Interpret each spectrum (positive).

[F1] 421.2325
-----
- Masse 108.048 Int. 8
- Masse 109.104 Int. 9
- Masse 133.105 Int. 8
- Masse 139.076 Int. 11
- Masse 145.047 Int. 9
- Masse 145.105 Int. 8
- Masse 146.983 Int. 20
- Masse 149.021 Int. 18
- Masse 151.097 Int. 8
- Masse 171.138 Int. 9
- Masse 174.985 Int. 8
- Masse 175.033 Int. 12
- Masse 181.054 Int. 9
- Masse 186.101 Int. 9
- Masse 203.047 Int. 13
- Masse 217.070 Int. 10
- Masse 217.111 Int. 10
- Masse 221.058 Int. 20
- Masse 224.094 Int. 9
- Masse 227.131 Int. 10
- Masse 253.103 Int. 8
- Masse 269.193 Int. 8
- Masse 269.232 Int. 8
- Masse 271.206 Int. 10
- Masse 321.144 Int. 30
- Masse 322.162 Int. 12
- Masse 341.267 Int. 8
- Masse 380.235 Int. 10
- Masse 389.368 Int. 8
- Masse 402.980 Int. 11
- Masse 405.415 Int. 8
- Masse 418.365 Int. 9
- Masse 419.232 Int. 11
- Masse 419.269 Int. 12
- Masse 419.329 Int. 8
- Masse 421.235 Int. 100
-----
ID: Tentatively Tri(butoxyethyl)phosphate, CCCCOCCOP(=O)(OCCOCCCC)OCCOCCCC (C18H39O7P, [M+Na]+). Eluted at 9.3 min.

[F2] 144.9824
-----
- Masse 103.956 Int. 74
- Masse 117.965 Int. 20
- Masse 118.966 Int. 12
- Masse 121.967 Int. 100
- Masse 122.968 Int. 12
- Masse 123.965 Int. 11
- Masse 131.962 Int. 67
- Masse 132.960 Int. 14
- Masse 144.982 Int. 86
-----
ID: Reads as iron adduct ion (FeC3H7NO2+). Estimated probability 0.95. Eluted at 9.3 min.

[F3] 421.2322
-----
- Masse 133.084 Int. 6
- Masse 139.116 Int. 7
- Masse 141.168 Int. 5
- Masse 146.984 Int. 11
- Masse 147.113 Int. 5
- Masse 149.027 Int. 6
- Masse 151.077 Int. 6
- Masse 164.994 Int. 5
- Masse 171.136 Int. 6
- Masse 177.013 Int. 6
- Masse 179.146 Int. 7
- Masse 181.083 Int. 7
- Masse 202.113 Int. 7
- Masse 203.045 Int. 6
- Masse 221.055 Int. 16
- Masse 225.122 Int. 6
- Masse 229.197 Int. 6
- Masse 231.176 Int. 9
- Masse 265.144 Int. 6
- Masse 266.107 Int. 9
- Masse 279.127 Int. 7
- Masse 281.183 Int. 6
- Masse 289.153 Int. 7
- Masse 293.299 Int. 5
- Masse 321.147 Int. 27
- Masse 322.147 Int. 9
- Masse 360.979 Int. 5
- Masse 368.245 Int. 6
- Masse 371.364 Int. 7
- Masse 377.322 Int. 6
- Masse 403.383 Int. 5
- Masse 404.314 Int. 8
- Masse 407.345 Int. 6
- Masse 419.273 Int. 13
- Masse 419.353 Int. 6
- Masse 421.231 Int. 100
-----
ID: Ion formula probably C18H39NaO7P+. Eluted at 9.3 min.

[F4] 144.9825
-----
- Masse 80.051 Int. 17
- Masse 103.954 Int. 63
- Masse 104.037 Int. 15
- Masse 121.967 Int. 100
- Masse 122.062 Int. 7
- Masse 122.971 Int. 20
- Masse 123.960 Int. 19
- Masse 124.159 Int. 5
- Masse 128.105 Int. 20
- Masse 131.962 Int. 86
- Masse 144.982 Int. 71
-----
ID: Reads as inorganic or metal-containing ion. Estimated probability 0.80. Eluted at 9.3 min.

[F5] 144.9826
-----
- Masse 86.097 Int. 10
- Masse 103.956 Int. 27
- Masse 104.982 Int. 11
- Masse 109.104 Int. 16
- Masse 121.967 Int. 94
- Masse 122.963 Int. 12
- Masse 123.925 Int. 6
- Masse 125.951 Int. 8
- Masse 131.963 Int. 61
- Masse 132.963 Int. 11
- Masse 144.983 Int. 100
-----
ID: Reads as iron adduct ion (FeC3H7NO2+). Estimated probability 0.95. Eluted at 9.4 min.

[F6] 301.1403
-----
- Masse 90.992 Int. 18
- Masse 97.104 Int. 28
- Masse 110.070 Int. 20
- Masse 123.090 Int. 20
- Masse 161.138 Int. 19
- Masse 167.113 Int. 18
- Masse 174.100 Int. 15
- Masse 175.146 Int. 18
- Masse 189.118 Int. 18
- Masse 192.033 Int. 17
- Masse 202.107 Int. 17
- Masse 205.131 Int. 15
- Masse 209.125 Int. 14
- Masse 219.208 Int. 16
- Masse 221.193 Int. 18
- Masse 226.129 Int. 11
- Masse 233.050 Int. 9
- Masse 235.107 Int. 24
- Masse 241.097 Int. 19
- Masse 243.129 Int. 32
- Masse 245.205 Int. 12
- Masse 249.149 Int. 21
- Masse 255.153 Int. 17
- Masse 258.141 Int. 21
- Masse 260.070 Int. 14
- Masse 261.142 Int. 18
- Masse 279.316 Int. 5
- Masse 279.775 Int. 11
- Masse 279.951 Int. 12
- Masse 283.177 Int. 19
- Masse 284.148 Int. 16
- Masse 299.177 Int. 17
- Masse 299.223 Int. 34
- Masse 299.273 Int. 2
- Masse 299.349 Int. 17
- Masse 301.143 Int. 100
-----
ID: Ion formula probably C16H22NaO4+. A better scan would help confirm this. Some main peaks are unassigned, so the spectrum may be mixed. Eluted at 9.4 min.

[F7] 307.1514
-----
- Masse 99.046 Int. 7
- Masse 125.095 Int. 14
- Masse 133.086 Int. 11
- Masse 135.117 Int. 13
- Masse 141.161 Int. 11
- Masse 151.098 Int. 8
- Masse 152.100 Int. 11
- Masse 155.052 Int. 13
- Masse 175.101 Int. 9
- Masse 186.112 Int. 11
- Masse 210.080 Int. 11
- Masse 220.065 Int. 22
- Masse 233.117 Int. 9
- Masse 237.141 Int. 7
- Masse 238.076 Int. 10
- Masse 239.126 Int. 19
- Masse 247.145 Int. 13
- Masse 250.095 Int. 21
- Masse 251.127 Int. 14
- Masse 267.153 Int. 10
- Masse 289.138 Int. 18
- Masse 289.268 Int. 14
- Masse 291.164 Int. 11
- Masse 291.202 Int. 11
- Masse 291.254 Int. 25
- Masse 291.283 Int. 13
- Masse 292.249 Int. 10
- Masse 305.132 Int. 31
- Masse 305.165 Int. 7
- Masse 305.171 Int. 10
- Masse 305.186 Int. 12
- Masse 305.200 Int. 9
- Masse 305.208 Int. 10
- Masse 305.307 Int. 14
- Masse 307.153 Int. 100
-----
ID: Ion formula probably C15H24NaO5+. The call may need more than this one scan. Eluted at 9.4 min.

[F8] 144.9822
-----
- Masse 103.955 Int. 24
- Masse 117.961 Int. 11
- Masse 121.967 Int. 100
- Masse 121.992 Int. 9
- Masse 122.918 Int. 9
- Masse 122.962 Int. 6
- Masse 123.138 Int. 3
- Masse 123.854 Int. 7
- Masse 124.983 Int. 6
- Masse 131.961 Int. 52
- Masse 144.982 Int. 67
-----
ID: Reads as inorganic or metal-containing ion. Estimated probability 0.80. Eluted at 9.4 min.

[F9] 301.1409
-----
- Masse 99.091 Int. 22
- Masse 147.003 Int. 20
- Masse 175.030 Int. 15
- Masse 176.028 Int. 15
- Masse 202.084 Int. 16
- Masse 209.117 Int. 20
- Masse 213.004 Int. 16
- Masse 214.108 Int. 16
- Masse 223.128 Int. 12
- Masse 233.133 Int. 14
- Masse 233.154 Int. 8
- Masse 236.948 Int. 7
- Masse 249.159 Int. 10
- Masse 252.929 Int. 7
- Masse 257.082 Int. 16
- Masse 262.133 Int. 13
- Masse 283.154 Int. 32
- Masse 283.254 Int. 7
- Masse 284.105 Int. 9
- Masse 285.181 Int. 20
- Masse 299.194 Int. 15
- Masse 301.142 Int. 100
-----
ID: Ion formula probably C16H22NaO4+. A better scan would help confirm this. Some main peaks are unassigned, so the spectrum may be mixed. Eluted at 9.4 min.

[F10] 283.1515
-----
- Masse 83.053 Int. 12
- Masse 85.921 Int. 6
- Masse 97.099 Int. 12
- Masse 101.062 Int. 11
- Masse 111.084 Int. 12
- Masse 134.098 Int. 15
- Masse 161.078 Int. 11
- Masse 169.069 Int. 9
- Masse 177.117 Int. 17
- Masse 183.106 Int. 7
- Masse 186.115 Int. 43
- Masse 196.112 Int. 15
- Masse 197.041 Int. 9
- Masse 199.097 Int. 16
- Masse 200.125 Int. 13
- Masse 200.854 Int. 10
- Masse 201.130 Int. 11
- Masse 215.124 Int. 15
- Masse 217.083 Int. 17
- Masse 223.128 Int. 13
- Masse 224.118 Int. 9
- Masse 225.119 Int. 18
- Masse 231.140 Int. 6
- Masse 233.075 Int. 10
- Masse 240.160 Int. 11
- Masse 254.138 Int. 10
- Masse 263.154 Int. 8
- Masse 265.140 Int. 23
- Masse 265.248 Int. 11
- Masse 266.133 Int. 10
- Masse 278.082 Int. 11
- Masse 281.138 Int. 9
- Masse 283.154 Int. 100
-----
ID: Neutral losses: H2O to 265.140. Eluted at 9.4 min.

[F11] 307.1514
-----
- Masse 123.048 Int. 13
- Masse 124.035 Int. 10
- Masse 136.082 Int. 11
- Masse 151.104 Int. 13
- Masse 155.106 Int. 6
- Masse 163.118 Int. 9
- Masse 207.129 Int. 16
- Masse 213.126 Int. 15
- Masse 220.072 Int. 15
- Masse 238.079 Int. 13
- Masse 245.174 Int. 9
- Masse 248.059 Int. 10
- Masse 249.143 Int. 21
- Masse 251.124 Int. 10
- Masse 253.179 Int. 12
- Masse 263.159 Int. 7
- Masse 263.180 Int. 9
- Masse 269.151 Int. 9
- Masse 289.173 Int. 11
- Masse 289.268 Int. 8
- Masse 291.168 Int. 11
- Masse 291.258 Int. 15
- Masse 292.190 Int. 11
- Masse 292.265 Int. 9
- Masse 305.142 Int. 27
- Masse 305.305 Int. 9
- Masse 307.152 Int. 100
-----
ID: Ion formula probably C15H24NaO5+. The call may need more than this one scan. Eluted at 9.4 min.

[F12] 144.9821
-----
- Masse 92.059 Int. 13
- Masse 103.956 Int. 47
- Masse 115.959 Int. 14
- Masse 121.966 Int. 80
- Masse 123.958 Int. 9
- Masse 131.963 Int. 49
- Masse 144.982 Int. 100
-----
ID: Reads as inorganic or metal-containing ion. Estimated probability 0.80. Eluted at 9.4 min.

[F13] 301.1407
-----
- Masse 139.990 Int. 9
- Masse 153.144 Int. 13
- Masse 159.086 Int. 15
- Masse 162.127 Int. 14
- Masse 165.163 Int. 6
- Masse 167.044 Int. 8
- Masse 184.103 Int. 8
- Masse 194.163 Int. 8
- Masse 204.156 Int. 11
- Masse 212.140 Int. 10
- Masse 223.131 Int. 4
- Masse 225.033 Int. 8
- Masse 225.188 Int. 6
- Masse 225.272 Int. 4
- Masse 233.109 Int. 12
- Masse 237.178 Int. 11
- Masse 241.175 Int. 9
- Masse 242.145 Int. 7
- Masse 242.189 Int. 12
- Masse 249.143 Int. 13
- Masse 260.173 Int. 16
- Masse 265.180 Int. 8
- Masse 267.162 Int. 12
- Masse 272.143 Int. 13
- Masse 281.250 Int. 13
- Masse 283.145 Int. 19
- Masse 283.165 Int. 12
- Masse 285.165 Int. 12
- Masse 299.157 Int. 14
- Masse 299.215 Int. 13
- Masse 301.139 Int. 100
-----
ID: Ion formula probably C16H22NaO4+. A better scan would help confirm this. Some main peaks are unassigned, so the spectrum may be mixed. Eluted at 9.4 min.

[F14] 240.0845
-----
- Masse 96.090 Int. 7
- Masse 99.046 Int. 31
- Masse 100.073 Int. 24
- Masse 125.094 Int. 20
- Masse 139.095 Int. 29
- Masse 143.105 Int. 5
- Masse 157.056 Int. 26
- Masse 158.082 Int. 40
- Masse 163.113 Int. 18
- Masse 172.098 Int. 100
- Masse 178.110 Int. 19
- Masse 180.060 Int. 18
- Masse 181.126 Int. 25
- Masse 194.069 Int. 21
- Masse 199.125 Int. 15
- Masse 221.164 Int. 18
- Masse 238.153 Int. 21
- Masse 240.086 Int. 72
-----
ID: Low-mass fragments fit 172.098 C8H14NO3+, 158.082 C7H12NO3+. Eluted at 9.5 min.

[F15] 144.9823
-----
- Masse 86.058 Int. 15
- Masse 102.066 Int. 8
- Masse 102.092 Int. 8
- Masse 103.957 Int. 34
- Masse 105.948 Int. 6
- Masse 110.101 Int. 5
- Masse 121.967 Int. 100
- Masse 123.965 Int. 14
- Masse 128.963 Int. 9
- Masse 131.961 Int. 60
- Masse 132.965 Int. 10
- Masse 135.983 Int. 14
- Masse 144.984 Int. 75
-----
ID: Reads as inorganic or metal-containing ion. Estimated probability 0.80. Eluted at 9.5 min.

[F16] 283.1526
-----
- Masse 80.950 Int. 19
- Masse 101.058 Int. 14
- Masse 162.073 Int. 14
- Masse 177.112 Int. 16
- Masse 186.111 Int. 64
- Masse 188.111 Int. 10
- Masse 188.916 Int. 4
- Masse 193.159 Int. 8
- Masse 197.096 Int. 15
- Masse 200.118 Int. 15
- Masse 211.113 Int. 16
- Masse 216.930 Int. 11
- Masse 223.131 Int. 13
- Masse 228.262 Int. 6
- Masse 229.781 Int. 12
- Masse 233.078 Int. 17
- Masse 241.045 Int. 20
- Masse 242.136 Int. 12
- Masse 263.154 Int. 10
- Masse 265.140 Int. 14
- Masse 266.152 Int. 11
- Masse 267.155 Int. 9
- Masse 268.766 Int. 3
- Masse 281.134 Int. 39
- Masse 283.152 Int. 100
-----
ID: Ion formula probably C15H23O5+. The call may need more than this one scan. Eluted at 9.5 min.

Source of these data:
Listed for the study as a whole: Homo sapiens, environmental samples
MS platform: maXis
Preparation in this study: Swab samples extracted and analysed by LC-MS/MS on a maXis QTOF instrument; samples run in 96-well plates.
Material: house floor surface
Project: Amazon skin and environmental samples
